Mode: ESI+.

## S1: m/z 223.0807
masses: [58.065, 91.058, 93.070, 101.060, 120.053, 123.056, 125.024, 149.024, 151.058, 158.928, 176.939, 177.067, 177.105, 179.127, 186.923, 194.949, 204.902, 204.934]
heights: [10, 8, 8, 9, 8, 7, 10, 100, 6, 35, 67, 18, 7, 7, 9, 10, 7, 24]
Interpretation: Small ions: 123.056 C6H7N2O+, 101.060 C5H9O2+, 93.070 C7H9+, 58.065 C3H8N+. RT 297 s.

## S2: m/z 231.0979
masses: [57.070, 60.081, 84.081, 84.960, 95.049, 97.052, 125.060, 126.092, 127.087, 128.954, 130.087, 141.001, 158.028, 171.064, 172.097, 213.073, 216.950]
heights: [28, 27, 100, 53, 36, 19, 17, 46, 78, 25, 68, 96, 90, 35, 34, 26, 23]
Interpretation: The ion is C9H15N2O5+. This scan alone may not settle the call. RT 297 s.
Peaks: m/z 57.070 C4H9+ | m/z 60.081 C3H10N+ | m/z 84.081 C5H10N+ | m/z 95.049 C6H7O+ | m/z 125.060 C7H9O2+ | m/z 126.092 C7H12NO+ | m/z 127.087 C6H11N2O+ | m/z 130.087 C6H12NO2+ | m/z 172.097 C8H14NO3+

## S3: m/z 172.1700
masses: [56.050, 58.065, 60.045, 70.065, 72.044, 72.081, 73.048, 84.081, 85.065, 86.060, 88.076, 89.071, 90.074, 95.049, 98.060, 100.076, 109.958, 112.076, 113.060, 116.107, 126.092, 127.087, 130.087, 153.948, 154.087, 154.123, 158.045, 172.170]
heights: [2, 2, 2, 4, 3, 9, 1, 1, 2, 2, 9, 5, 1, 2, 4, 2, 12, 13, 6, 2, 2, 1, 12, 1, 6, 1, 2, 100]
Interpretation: C10H22NO+; most likely C10H21NO as [M+H]+. No structure assigned. RT 298 s.

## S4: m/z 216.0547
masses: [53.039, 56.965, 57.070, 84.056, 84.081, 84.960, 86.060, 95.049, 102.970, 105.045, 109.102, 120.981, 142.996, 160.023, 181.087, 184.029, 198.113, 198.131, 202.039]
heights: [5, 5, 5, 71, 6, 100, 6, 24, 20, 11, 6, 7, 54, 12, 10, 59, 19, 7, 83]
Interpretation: Reads as calcium adduct ion (CaC7H14NO4+). RT 298 s.

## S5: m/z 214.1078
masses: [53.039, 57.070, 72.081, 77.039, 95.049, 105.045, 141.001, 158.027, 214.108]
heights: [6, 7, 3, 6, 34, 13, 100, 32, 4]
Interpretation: Ion formula probably C10H16NO4+. The call may need more than this one scan. Much of the strong signal is not assigned to this ion. RT 299 s.

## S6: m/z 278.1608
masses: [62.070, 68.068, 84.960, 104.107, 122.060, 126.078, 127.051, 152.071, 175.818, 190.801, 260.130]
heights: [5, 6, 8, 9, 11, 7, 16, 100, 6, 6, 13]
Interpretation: Candidate ion formulas, none certain: C12H24NO6+ 0.31. Small ions: 127.051 C5H7N2O2+, 104.107 C5H14NO+. RT 300 s.

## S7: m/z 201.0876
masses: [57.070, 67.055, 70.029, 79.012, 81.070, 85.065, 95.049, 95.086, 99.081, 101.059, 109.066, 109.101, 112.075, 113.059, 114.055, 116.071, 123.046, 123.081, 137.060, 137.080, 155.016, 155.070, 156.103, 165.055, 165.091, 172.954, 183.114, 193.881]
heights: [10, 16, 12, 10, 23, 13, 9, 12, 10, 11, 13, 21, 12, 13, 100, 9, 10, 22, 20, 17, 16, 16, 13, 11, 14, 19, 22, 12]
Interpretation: Ion formula probably C8H13N2O4+. RT 301 s.
Peaks: m/z 57.070 C4H9+ | m/z 67.055 C5H7+ | m/z 70.029 C3H4NO+ | m/z 81.070 C6H9+ | m/z 85.065 C5H9O+ | m/z 95.049 C6H7O+ | m/z 95.086 C7H11+ | m/z 99.081 C6H11O+ | m/z 101.059 C5H9O2+ | m/z 109.066 C7H9O+ | m/z 112.075 C6H10NO+ | m/z 113.059 C6H9O2+ | m/z 114.055 C5H8NO2+ | m/z 116.071 C5H10NO2+

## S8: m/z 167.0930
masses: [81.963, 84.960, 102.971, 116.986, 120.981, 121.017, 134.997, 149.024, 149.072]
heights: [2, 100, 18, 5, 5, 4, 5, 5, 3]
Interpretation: Ion formula probably C7H11N4O+. Another ion of the same compound would help confirm this. Much of the strong signal is not assigned to this ion. RT 301 s.

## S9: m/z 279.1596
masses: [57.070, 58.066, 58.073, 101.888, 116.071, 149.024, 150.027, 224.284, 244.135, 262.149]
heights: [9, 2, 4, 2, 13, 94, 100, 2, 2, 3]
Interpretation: The ion is C16H23O4+. Much of the strong signal is not assigned to this ion. RT 301 s.

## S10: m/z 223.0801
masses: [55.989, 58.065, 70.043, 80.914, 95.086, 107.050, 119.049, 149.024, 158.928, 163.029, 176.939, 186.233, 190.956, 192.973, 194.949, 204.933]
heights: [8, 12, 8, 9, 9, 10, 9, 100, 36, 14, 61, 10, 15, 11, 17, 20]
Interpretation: Small ions: 107.050 C7H7O+, 95.086 C7H11+, 58.065 C3H8N+. RT 302 s.

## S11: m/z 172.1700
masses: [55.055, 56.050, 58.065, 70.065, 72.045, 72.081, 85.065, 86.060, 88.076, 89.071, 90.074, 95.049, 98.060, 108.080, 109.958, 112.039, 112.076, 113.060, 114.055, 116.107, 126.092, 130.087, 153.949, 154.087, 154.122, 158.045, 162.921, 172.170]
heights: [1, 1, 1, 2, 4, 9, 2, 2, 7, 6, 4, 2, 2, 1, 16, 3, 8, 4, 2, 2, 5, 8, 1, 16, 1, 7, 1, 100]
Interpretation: C10H22NO+; most likely C10H21NO as [M+H]+. No structure assigned. RT 302 s.

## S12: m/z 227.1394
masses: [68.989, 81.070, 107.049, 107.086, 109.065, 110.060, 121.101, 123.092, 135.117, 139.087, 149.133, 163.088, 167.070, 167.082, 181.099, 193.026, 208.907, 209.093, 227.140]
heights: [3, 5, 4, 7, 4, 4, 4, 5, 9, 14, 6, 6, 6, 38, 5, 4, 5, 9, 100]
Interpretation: Ion formula probably C11H19N2O3+. This scan alone may not settle the call. RT 302 s.
Peaks: m/z 81.070 C6H9+ | m/z 107.049 C7H7O+ | m/z 107.086 C8H11+ | m/z 109.065 C7H9O+ | m/z 110.060 C6H8NO+ | m/z 121.101 C9H13+ | m/z 123.092 C7H11N2+ | m/z 135.117 C10H15+ | m/z 139.087 C7H11N2O+ | m/z 163.088 C9H11N2O+ | m/z 167.070 C9H11O3+ | m/z 167.082 C8H11N2O2+ | m/z 181.099 C9H13N2O2+ | m/z 227.140 C11H19N2O3+ (precursor)

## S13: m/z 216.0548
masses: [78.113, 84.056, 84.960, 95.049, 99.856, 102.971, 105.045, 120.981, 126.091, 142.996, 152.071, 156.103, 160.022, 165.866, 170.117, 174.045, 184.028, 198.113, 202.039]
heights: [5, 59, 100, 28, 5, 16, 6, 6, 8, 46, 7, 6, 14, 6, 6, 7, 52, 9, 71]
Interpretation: Mass differences fit CH4O to 184.028. Small ions: 152.071 C8H10NO2+, 105.045 C6H5N2+, 95.049 C6H7O+, 84.056 C3H6N3+. RT 303 s.

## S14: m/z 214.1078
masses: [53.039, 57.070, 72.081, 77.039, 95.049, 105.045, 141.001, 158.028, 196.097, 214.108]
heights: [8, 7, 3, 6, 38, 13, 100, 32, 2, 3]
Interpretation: Ion formula probably C10H16NO4+. The call may need more than this one scan. Much of the strong signal is not assigned to this ion. RT 303 s.

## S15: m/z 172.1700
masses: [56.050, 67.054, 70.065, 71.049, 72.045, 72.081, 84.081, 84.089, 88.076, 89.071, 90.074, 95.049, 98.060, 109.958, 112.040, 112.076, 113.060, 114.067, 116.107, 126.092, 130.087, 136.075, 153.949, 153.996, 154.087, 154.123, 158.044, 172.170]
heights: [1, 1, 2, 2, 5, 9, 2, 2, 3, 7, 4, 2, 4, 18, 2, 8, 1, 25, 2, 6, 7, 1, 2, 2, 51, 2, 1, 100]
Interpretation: Ion formula probably C10H22NO+. This scan alone may not settle the call. RT 306 s.

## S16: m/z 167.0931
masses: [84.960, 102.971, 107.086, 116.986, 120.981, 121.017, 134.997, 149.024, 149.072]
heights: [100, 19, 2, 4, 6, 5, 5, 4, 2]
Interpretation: Ion formula probably C7H11N4O+. Another ion of the same compound would help confirm this. Much of the strong signal is not assigned to this ion. RT 306 s.

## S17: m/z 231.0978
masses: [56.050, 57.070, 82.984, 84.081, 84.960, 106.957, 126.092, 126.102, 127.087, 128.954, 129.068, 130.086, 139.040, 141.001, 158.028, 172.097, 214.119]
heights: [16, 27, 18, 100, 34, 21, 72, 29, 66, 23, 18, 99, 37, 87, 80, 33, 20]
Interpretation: The ion is C9H15N2O5+. This scan alone may not settle the call. RT 306 s.
Peaks: m/z 56.050 C3H6N+ | m/z 57.070 C4H9+ | m/z 84.081 C5H10N+ | m/z 126.092 C7H12NO+ | m/z 127.087 C6H11N2O+ | m/z 130.086 C6H12NO2+ | m/z 139.040 C7H7O3+ | m/z 172.097 C8H14NO3+

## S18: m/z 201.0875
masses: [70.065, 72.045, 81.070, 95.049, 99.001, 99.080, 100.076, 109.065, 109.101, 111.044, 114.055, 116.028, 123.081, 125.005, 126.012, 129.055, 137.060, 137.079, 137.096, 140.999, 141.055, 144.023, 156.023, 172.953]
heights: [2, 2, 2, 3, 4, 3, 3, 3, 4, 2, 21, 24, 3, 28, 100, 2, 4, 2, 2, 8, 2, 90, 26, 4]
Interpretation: The ion is C8H13N2O4+. This scan alone may not settle the call. Much of the strong signal is not assigned to this ion. RT 306 s.

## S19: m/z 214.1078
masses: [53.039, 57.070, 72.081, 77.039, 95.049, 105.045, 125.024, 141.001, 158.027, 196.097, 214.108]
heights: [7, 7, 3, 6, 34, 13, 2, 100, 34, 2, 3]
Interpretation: Ion formula probably C10H16NO4+. The call may need more than this one scan. Much of the strong signal is not assigned to this ion. RT 307 s.

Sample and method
MS platform: Q Exactive
Preparation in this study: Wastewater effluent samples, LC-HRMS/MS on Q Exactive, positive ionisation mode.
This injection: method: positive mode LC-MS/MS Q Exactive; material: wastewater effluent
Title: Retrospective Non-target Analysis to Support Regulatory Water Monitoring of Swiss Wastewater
